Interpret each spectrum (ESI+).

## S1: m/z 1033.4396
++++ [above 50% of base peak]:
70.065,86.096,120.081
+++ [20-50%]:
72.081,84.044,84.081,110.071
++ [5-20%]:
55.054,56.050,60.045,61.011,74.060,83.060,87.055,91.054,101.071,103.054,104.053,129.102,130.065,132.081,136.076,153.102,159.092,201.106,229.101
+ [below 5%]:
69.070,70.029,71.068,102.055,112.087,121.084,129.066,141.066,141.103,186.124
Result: Low-mass fragments fit 120.081 C8H10N+, 86.096 C5H12N+, 70.065 C4H8N+. Often a marker: 120.081 (phenylalanine immonium), 86.096 (leucine or isoleucine immonium), 70.065 (proline immonium); isomers are possible. Formula: undetermined. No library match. Eluted at 5.1 min.

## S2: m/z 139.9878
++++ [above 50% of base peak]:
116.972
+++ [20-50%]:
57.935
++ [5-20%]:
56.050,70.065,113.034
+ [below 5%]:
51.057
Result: Likely inorganic or metal-containing ion. Confidence 0.80. Eluted at 5.1 min.

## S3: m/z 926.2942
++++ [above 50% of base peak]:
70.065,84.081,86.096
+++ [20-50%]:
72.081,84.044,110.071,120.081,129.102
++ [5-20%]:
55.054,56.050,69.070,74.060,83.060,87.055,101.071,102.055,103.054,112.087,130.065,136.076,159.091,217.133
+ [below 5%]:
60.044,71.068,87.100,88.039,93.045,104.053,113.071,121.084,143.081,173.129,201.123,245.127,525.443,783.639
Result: Low-mass fragments fit 86.096 C5H12N+, 84.081 C5H10N+, 70.065 C4H8N+. Often a marker: 86.096 (leucine or isoleucine immonium), 84.081 (lysine or pipecolate immonium), 70.065 (proline immonium); isomers are possible. Formula: undetermined. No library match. Eluted at 5.1 min.

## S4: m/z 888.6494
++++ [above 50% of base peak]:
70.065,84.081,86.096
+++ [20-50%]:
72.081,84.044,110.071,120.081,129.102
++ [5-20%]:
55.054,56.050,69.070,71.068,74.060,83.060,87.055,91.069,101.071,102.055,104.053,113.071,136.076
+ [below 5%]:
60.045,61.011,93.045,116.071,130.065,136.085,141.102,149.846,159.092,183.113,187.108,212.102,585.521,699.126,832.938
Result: Low-mass fragments fit 86.096 C5H12N+, 84.081 C5H10N+, 70.065 C4H8N+. Often a marker: 86.096 (leucine or isoleucine immonium), 84.081 (lysine or pipecolate immonium), 70.065 (proline immonium); isomers are possible. Formula: undetermined. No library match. Eluted at 5.1 min.

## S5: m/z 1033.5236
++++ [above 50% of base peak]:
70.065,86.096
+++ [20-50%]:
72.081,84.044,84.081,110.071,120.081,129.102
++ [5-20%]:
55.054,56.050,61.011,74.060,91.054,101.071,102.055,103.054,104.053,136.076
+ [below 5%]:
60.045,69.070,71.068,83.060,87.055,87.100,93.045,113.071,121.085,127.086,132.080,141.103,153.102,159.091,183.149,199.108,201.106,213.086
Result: Low-mass fragments fit 86.096 C5H12N+, 84.081 C5H10N+, 70.065 C4H8N+. Often a marker: 86.096 (leucine or isoleucine immonium), 84.081 (lysine or pipecolate immonium), 70.065 (proline immonium); isomers are possible. Formula: undetermined. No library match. Eluted at 5.1 min.

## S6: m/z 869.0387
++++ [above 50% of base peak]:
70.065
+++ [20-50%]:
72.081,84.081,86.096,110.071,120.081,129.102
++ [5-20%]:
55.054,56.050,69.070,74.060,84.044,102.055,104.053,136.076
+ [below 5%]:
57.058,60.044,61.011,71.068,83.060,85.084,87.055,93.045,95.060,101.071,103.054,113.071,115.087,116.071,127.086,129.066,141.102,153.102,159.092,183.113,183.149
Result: Low-mass fragments fit 86.096 C5H12N+, 84.081 C5H10N+, 70.065 C4H8N+. Often a marker: 86.096 (leucine or isoleucine immonium), 84.081 (lysine or pipecolate immonium), 70.065 (proline immonium); isomers are possible. Formula: undetermined. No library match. Eluted at 5.1 min.

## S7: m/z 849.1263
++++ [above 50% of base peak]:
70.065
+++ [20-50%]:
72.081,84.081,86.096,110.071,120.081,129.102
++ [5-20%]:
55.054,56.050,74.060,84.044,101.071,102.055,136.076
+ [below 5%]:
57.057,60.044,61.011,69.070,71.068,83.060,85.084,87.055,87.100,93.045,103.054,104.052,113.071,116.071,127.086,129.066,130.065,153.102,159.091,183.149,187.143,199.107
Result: Low-mass fragments fit 86.096 C5H12N+, 84.081 C5H10N+, 70.065 C4H8N+. Often a marker: 86.096 (leucine or isoleucine immonium), 84.081 (lysine or pipecolate immonium), 70.065 (proline immonium); isomers are possible. Formula: undetermined. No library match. Eluted at 5.2 min.

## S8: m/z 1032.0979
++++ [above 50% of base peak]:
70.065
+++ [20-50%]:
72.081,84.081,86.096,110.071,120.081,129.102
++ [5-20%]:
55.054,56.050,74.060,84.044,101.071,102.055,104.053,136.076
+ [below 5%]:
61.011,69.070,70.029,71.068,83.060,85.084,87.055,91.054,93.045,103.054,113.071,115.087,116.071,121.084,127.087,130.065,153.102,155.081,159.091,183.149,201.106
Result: Low-mass fragments fit 86.096 C5H12N+, 84.081 C5H10N+, 70.065 C4H8N+. Often a marker: 86.096 (leucine or isoleucine immonium), 84.081 (lysine or pipecolate immonium), 70.065 (proline immonium); isomers are possible. Formula: undetermined. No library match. Eluted at 5.2 min.

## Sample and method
Source: Mus musculus
Acquired on: Q Exactive
Extract: 70% methanol
Material: kidney
Genotype: wild type
Data set: BAAT knockout mouse metabolome
